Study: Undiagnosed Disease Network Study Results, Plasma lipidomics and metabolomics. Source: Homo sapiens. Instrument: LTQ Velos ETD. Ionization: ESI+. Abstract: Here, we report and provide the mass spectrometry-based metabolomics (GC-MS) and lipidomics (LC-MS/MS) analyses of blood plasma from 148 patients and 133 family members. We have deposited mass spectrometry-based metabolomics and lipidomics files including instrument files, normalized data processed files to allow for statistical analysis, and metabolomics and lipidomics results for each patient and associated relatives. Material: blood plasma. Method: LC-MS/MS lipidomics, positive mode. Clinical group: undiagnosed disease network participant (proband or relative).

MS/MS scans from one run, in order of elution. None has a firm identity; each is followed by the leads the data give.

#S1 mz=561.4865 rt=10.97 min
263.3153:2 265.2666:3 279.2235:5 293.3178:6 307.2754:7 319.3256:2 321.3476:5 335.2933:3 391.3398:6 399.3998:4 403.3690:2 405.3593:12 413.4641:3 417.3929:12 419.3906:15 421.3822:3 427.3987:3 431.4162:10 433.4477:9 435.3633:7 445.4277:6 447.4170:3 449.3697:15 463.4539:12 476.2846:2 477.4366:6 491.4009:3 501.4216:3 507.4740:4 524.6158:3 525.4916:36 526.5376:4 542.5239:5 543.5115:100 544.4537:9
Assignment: The ion is C36H65O4+. This scan alone may not settle the call. Some main peaks are unassigned, so the spectrum may be mixed.

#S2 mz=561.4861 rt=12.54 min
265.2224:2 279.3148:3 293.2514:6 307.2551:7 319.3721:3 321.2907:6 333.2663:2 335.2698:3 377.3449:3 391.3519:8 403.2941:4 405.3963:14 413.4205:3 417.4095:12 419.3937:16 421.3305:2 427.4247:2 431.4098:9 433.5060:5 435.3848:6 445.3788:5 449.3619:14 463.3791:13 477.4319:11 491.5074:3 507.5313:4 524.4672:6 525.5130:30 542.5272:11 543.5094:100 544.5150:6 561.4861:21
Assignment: The ion is C36H65O4+. This scan alone may not settle the call. Some main peaks are unassigned, so the spectrum may be mixed.

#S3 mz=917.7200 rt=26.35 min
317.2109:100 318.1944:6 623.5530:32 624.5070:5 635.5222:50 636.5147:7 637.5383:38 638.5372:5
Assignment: Ion formula probably C57H98NaO7+.
Fragment ions: 317.2109 C20H29O3+
